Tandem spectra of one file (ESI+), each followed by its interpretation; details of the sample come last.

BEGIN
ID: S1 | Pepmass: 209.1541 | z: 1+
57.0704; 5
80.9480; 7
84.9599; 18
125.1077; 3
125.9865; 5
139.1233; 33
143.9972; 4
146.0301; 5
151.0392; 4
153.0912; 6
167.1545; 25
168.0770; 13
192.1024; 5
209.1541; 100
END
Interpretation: Ion formula probably C13H21O2+. The call may need more than this one scan. It comes off at 285 s.

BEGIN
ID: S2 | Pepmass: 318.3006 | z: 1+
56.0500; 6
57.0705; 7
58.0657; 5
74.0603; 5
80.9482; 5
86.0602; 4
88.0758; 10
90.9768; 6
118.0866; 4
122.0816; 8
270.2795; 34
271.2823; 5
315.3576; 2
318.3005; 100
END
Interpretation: [M+H]+ of C18H39NO3; a weak lead is N,N-bis(2-hydroxyethyl)tetradecan-1-amine oxide, CCCCCCCCCCCCCC[N+]([O-])(CCO)CCO or something close to it. Class: Organonitrogen compounds. It comes off at 287 s.
Peak formulas, by exact mass: 56.0500: C3H6N+; 57.0705: C4H9+; 58.0657: C3H8N+; 74.0603: C3H8NO+; 86.0602: C4H8NO+; 88.0758: C4H10NO+; 118.0866: C5H12NO2+; 122.0816: C4H12NO3+; 270.2795: C17H36NO+ loss of CH4O2; 318.3005: precursor
Chance of each structure for C18H39NO3 [M+H]+: N,N-bis(2-hydroxyethyl)tetradecan-1-amine oxide, CCCCCCCCCCCCCC[N+]([O-])(CCO)CCO 0.69; something else 0.31

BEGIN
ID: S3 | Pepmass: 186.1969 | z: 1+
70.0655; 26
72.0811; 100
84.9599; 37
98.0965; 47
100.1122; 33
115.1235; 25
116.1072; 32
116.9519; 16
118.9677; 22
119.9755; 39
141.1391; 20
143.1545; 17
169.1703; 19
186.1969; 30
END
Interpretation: Likely formula C10H23N3 ([M+H]+, ion C10H24N3+). It comes off at 267 s.
Peak formulas, by exact mass: 70.0655: C4H8N+; 72.0811: C4H10N+; 98.0965: C6H12N+ loss of C4H12N2; 100.1122: C6H14N+ loss of C4H10N2; 115.1235: C6H15N2+ loss of C4H9N; 141.1391: C8H17N2+ loss of C2H7N; 143.1545: C8H19N2+ loss of C2H5N; 169.1703: C10H21N2+ loss of NH3; 186.1969: precursor

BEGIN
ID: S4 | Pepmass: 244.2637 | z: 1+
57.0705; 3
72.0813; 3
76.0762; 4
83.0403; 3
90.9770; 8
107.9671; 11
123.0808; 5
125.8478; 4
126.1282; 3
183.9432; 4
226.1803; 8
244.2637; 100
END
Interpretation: Likely formula C15H33NO ([M+H]+, ion C15H34NO+). It comes off at 262 s.

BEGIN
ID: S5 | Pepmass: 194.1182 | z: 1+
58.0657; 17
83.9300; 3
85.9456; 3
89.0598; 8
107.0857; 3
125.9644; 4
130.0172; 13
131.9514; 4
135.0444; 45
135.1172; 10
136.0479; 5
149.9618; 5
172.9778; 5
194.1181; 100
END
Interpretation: Ion formula probably C11H16NO2+. It comes off at 261 s.
Peak formulas, by exact mass: 58.0657: C3H8N+; 107.0857: C8H11+ loss of C3H5NO2; 135.0444: C8H7O2+ loss of C3H9N; 135.1172: C10H15+ loss of CHNO2; 194.1181: precursor
Chance of each structure: (3-carboxyphenyl)methyl-trimethylazanium, C[N+](C)(C)Cc1cccc(C(=O)O)c1 as [M]+ 0.34; (4-carboxyphenyl)methyl-trimethylazanium, C[N+](C)(C)Cc1ccc(C(=O)O)cc1 as [M]+ 0.12; 1,3-Benzodioxolylbutanamine, CCC(N)Cc1ccc2c(c1)OCO2 as [M+H]+ 0.05; something else 0.49

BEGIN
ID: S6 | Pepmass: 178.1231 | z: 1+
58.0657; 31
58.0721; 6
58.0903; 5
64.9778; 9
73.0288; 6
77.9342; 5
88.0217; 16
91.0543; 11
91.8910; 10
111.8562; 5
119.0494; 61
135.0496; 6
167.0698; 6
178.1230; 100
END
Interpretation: Ion formula C11H16NO+; adduct and structure open. A better scan would help confirm this. It comes off at 248 s.
Peak formulas, by exact mass: 58.0657: C3H8N+; 91.0543: C7H7+ loss of C4H9NO; 119.0494: C8H7O+ loss of C3H9N; 178.1230: precursor
Chance of each structure for C11H16NO [M]+: (2-formylphenyl)methyl-trimethylazanium, C[N+](C)(C)Cc1ccccc1C=O 0.26; trimethyl(phenacyl)azanium, C[N+](C)(C)CC(=O)c1ccccc1 0.16; (3-formylphenyl)methyl-trimethylazanium, C[N+](C)(C)Cc1cccc(C=O)c1 0.08; (4-formylphenyl)methyl-trimethylazanium, C[N+](C)(C)Cc1ccc(C=O)cc1 0.05; something else 0.45

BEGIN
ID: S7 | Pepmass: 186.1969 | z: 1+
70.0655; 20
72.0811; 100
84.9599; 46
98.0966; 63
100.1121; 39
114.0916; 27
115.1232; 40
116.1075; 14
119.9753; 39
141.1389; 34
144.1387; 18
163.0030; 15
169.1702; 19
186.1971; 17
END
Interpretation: Likely formula C10H23N3 ([M+H]+, ion C10H24N3+). It comes off at 246 s.
Peak formulas, by exact mass: 70.0655: C4H8N+; 72.0811: C4H10N+; 98.0966: C6H12N+ loss of C4H12N2; 100.1121: C6H14N+ loss of C4H10N2; 115.1232: C6H15N2+ loss of C4H9N; 141.1389: C8H17N2+ loss of C2H7N; 169.1702: C10H21N2+ loss of NH3; 186.1971: precursor

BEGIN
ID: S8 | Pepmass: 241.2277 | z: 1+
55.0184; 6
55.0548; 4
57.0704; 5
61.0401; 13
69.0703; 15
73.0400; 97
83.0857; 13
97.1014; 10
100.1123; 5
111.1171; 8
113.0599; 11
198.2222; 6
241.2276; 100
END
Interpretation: Likely formula C14H28N2O ([M+H]+, ion C14H29N2O+). It comes off at 252 s.
Peak formulas, by exact mass: 55.0184: C3H3O+; 55.0548: C4H7+; 57.0704: C4H9+; 69.0703: C5H9+; 73.0400: C2H5N2O+; 83.0857: C6H11+; 97.1014: C7H13+; 100.1123: C6H14N+; 111.1171: C8H15+; 198.2222: C13H28N+ loss of HNCO; 241.2276: precursor
Chance of each structure for C14H28N2O [M+H]+: 4-undecylimidazolidin-2-one, CCCCCCCCCCCC1CNC(=O)N1 0.08; 5,5-dipentyl-1,3-diazinan-2-one, CCCCCC1(CCCCC)CNC(=O)NC1 0.07; 4,5,6-tri(propan-2-yl)-1,3-diazepan-2-one, CC(C)C1CNC(=O)NC(C(C)C)C1C(C)C 0.04; CCCCCC1(CCCCC)CCNC(=O)N1 (in silico) 0.03; something else 0.78

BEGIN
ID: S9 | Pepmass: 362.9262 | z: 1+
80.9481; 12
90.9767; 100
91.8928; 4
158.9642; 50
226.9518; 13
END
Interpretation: Reads as inorganic or metal-containing ion. It comes off at 269 s.

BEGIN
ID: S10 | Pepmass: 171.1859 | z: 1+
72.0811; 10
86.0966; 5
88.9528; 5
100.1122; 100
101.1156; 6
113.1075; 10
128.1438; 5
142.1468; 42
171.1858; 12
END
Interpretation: Likely formula C10H22N2 ([M+H]+, ion C10H23N2+). It comes off at 245 s.
Peak formulas, by exact mass: 72.0811: C4H10N+ loss of C6H13N; 86.0966: C5H12N+ loss of C5H11N; 100.1122: C6H14N+ loss of C4H9N; 113.1075: C6H13N2+ loss of C4H10; 128.1438: C8H18N+ loss of C2H5N; 171.1858: precursor
Chance of each structure for C10H22N2 [M+H]+: N,N,N',N'-tetraethylethene-1,2-diamine, CCN(C=CN(CC)CC)CC 0.17; something else 0.83

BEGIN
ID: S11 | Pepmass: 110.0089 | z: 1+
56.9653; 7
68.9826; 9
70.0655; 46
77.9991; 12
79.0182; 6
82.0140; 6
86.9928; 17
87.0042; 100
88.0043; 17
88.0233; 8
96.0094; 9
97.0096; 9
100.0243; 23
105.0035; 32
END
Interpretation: Reads as magnesium adduct ion (MgC3H4NO2+). It comes off at 260 s.

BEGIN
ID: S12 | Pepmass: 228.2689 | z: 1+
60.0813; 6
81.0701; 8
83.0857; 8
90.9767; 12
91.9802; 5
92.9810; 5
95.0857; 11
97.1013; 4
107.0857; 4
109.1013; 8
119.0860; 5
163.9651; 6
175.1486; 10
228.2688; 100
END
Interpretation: Ion formula probably C15H34N+. It comes off at 274 s.

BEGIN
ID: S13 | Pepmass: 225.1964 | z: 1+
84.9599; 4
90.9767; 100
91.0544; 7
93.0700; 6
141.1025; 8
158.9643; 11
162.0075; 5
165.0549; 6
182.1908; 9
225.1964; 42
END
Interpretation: Ion formula C13H25N2O+; adduct and structure open. A better scan would help confirm this. Much of the strong signal is not assigned to this ion. It comes off at 271 s.

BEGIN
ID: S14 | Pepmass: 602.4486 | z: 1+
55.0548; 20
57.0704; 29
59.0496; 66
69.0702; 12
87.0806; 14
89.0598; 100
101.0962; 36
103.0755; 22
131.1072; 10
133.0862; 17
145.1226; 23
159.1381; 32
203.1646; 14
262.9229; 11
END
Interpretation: [M+NH4]+ of C29H60O11; a weak lead is CCCCCOCCOCCOCCOCCOCCOCCOCCOCCOCCOCCOCCCC or something close to it. Class: Organooxygen compounds. It comes off at 274 s.
Peak formulas, by exact mass: 55.0548: C4H7+; 57.0704: C4H9+; 59.0496: C3H7O+; 69.0702: C5H9+; 87.0806: C5H11O+; 89.0598: C4H9O2+; 101.0962: C6H13O+; 103.0755: C5H11O2+; 131.1072: C7H15O2+; 133.0862: C6H13O3+; 145.1226: C8H17O2+; 159.1381: C9H19O2+; 203.1646: C11H23O3+

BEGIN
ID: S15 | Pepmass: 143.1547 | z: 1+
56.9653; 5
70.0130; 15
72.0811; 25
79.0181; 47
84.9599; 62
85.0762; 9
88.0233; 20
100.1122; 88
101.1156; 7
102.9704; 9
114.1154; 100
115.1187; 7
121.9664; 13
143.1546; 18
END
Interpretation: Likely formula C8H18N2 ([M+H]+, ion C8H19N2+). It comes off at 246 s.
Peak formulas, by exact mass: 72.0811: C4H10N+ loss of C4H9N; 85.0762: C4H9N2+ loss of C4H10; 100.1122: C6H14N+ loss of C2H5N; 143.1546: precursor

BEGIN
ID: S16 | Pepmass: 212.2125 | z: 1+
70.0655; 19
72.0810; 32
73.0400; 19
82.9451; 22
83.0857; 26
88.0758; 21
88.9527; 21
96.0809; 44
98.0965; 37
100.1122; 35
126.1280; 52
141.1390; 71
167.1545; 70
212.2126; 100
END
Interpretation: Ion formula probably C12H26N3+. It comes off at 280 s.
Peak formulas, by exact mass: 70.0655: C4H8N+; 72.0810: C4H10N+; 83.0857: C6H11+; 96.0809: C6H10N+; 98.0965: C6H12N+; 100.1122: C6H14N+; 126.1280: C8H16N+ loss of C4H10N2; 141.1390: C8H17N2+ loss of C4H9N; 167.1545: C10H19N2+ loss of C2H7N; 212.2126: precursor

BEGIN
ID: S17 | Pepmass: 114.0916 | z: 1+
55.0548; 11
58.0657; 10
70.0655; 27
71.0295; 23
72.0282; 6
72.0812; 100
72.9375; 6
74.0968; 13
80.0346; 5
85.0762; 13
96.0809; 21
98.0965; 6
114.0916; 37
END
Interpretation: Likely formula C6H11NO ([M+H]+, ion C6H12NO+). It comes off at 244 s.
Peak formulas, by exact mass: 55.0548: C4H7+ loss of C2H5NO; 58.0657: C3H8N+ loss of C3H4O; 70.0655: C4H8N+ loss of C2H4O; 72.0812: C4H10N+ loss of C2H2O; 96.0809: C6H10N+ loss of H2O; 114.0916: precursor
Chance of each structure for C6H11NO [M+H]+: 3-iminohexan-2-one, CCCC(=N)C(C)=O 0.08; 2-Acetylpyrrolidine, CC(=O)C1CCCN1 0.05; 5-iminohexan-2-one, CC(=N)CCC(C)=O 0.03; something else 0.84

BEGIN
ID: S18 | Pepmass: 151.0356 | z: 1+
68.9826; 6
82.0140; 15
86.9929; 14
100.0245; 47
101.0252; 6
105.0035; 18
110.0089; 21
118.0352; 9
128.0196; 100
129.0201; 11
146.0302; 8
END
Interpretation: Reads as magnesium adduct ion (MgC5H7N2O2+). It comes off at 281 s.

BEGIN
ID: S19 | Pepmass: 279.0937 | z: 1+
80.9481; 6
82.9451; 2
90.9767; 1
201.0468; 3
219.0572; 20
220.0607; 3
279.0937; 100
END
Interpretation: Ion formula probably C18H16OP+. It comes off at 252 s.

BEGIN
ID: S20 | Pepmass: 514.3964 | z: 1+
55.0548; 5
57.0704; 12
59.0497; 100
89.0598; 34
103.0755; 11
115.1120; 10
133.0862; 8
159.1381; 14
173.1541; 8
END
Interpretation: Ion formula probably C25H56NO9+. It comes off at 280 s.
Peak formulas, by exact mass: 55.0548: C4H7+; 57.0704: C4H9+; 59.0497: C3H7O+; 89.0598: C4H9O2+; 103.0755: C5H11O2+; 115.1120: C7H15O+; 133.0862: C6H13O3+; 159.1381: C9H19O2+; 173.1541: C10H21O2+

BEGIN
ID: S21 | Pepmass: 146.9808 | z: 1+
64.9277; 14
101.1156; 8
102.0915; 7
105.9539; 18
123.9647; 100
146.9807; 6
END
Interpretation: Reads as inorganic or metal-containing ion. It comes off at 271 s.

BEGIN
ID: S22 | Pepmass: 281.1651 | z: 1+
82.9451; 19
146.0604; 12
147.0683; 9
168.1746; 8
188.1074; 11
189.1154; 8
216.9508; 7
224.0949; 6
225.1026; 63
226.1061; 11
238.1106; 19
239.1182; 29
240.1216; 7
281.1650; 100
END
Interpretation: Ion formula probably C18H21N2O+. It comes off at 268 s.
Peak formulas, by exact mass: 146.0604: C9H8NO+; 147.0683: C9H9NO+•; 188.1074: C12H14NO+ loss of C6H7N; 189.1154: C12H15NO+•; 225.1026: C14H13N2O+ loss of C4H8; 238.1106: C15H14N2O+•; 239.1182: C15H15N2O+ loss of C3H6; 281.1650: precursor

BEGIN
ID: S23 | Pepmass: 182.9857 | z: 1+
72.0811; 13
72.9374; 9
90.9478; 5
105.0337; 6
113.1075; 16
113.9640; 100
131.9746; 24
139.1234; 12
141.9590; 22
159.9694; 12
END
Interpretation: Reads as inorganic or metal-containing ion. It comes off at 286 s.

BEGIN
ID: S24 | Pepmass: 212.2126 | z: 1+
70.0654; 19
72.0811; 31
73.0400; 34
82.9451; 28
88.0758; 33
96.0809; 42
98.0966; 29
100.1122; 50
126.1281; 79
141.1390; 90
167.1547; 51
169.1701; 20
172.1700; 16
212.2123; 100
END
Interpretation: Likely formula C12H25N3 ([M+H]+, ion C12H26N3+). It comes off at 248 s.
Peak formulas, by exact mass: 70.0654: C4H8N+; 72.0811: C4H10N+; 96.0809: C6H10N+; 98.0966: C6H12N+; 100.1122: C6H14N+; 126.1281: C8H16N+ loss of C4H10N2; 141.1390: C8H17N2+ loss of C4H9N; 167.1547: C10H19N2+ loss of C2H7N; 169.1701: C10H21N2+ loss of C2H5N; 212.2123: precursor

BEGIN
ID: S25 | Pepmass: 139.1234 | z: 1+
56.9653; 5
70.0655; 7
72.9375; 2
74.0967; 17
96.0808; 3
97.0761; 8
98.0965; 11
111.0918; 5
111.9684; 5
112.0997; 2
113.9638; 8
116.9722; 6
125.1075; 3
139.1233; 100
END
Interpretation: Ion formula probably C8H15N2+. The call may need more than this one scan. It comes off at 273 s.
Peak formulas, by exact mass: 70.0655: C4H8N+ loss of C4H7N; 74.0967: C4H12N+ loss of C4H3N; 96.0808: C6H10N+ loss of C2H5N; 97.0761: C5H9N2+ loss of C3H6; 98.0965: C6H12N+ loss of C2H3N; 111.0918: C6H11N2+ loss of C2H4; 125.1075: C7H13N2+ loss of CH2; 139.1233: precursor

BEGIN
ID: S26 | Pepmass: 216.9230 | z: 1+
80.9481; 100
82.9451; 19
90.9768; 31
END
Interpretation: Reads as salt cluster ion (C2O2ClF3Na3+). It comes off at 280 s.

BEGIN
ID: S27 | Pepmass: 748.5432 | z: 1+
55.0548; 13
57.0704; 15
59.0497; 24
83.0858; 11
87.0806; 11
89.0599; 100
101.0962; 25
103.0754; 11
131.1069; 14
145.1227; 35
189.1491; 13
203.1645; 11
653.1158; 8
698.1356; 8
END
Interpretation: Likely formula C36H74O14 ([M+NH4]+, ion C36H78NO14+). Class: Organooxygen compounds. It comes off at 283 s.
Peak formulas, by exact mass: 55.0548: C4H7+; 57.0704: C4H9+; 59.0497: C3H7O+; 83.0858: C6H11+; 87.0806: C5H11O+; 89.0599: C4H9O2+; 101.0962: C6H13O+; 103.0754: C5H11O2+; 131.1069: C7H15O2+; 145.1227: C8H17O2+; 189.1491: C10H21O3+; 203.1645: C11H23O3+

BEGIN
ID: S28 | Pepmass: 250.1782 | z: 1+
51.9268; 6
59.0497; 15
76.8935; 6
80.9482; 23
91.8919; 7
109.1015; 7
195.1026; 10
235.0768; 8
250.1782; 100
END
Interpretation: Ion formula C13H25NNaO2+; adduct and structure open. Another ion of the same compound would help confirm this. It comes off at 242 s.

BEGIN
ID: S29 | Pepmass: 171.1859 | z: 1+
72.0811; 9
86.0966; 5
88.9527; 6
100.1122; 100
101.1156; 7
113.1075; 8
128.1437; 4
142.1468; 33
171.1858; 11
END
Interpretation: Likely formula C10H22N2 ([M+H]+, ion C10H23N2+). It comes off at 266 s.
Peak formulas, by exact mass: 72.0811: C4H10N+ loss of C6H13N; 86.0966: C5H12N+ loss of C5H11N; 100.1122: C6H14N+ loss of C4H9N; 113.1075: C6H13N2+ loss of C4H10; 128.1437: C8H18N+ loss of C2H5N; 171.1858: precursor
Chance of each structure for C10H22N2 [M+H]+: N,N,N',N'-tetraethylethene-1,2-diamine, CCN(C=CN(CC)CC)CC 0.17; something else 0.83

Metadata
Organism or sample type: Homo sapiens
Instrument: Q Exactive
Study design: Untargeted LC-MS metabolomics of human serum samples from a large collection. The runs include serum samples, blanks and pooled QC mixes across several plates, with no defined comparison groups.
Sample metadata: material: serum
Data set: U19 T1000 Serum Untargeted Metabolomics
Keywords: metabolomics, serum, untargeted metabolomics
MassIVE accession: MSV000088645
